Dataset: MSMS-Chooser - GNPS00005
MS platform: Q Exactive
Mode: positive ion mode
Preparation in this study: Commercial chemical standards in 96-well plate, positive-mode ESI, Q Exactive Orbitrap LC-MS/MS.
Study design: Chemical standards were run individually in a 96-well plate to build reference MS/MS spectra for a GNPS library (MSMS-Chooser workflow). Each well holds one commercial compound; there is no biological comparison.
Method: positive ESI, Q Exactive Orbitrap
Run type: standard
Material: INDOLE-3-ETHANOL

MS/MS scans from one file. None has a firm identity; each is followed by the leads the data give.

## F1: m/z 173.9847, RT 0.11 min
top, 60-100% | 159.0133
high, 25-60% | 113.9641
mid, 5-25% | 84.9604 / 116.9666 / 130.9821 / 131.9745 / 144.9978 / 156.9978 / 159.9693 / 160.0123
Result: Likely inorganic or metal-containing ion. Confidence 0.80.

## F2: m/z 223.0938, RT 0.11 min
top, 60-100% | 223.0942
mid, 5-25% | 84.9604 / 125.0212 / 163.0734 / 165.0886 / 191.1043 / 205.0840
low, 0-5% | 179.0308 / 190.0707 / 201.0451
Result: Best ion formula, uncertain: C10H16NaO4+.

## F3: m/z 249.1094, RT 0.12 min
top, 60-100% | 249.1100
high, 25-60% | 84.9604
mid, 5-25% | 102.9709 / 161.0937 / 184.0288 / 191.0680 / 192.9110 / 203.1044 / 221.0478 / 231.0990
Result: Best ion formula, uncertain: C12H18NaO4+. The call may need more than this one scan.

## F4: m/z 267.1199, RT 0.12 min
top, 60-100% | 267.1206 [precursor]
high, 25-60% | 209.0788 [C9H14NaO4+ (C3H6O lost)]
mid, 5-25% | 53.9975 / 118.8850 / 123.0423 [C5H8NaO2+ (C7H12O3 lost)] / 179.1047 [C9H16NaO2+ (C3H4O3 lost)] / 193.0839 [C9H14NaO3+ (C3H6O2 lost)] / 203.1031 / 249.1107 [C12H18NaO4+ (H2O lost)]
low, 0-5% | 123.0807 [C8H11O+ (C4H9NaO4 lost)]
Result: Ion formula C12H20NaO5+; adduct and structure open. This scan alone may not settle the call. Confidence 0.91.

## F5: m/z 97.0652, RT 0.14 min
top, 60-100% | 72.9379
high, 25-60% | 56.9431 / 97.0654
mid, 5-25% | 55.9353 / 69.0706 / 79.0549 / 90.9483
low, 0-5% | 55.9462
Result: By mass alone: 79.0549 C6H7+, 69.0706 C5H9+. Formula: undetermined. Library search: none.

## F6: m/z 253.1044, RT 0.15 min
top, 60-100% | 253.1049 [precursor]
high, 25-60% | 123.0420 [C5H8NaO2+ (C6H10O3 lost)]
mid, 5-25% | 84.9605 / 110.8437 / 162.0146 / 181.0841 [C8H14NaO3+ (C3H4O2 lost)] / 193.0840 [C9H14NaO3+ (C2H4O2 lost)] / 195.0996 [C9H16NaO3+ (C2H2O2 lost)] / 206.9299 / 224.9396
Result: Best ion formula, uncertain: C11H18NaO5+. Confidence 0.59.

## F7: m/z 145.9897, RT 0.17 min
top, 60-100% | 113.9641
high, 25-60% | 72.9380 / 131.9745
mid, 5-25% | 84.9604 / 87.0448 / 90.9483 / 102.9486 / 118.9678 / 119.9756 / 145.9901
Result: Likely inorganic or metal-containing ion. Confidence 0.80.

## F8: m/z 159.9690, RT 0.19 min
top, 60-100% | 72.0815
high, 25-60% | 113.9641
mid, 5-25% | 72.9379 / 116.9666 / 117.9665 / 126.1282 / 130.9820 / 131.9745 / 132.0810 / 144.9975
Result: Neutral losses: CO to 131.9745, CH2O2 to 113.9641. Formula: undetermined. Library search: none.

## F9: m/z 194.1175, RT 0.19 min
top, 60-100% | 194.1179 [precursor]
high, 25-60% | 84.9604 / 135.0443 [C8H7O2+ (C3H9N lost)]
mid, 5-25% | 58.0660 [C3H8N+ (C8H8O2 lost)] / 102.9708
low, 0-5% | 107.0496 [C7H7O+ (C4H9NO lost)] / 120.9811
Result: [M]+ of C11H16NO2; best candidate, uncertain: (4-carboxyphenyl)methyl-trimethylazanium, C[N+](C)(C)Cc1ccc(C(=O)O)cc1. Confidence 0.53.
Candidates for C11H16NO2 [M]+, with the chance of each: (4-carboxyphenyl)methyl-trimethylazanium, C[N+](C)(C)Cc1ccc(C(=O)O)cc1, p=0.53 | (3-carboxyphenyl)methyl-trimethylazanium, C[N+](C)(C)Cc1cccc(C(=O)O)c1, p=0.05 | not listed, p=0.42

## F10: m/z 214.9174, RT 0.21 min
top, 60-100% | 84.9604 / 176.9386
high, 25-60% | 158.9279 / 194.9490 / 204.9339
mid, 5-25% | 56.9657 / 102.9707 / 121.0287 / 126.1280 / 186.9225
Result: Likely inorganic or metal-containing ion. Confidence 0.80.

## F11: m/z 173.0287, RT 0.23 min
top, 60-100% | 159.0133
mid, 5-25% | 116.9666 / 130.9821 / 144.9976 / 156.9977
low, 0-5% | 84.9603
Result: Reads as magnesium adduct ion (MgC4H6N4ONa+). Confidence 0.83.

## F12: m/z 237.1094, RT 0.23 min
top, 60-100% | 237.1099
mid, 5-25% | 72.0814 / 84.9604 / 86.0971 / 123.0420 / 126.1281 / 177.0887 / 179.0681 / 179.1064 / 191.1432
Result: Neutral losses: C2H4O2 to 177.0887. By mass alone: 72.0814 C4H10N+. Formula: undetermined. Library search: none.

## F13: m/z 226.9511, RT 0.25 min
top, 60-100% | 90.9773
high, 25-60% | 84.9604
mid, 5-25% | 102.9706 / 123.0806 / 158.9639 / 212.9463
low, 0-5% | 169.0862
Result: Likely inorganic or metal-containing ion. Confidence 0.80.
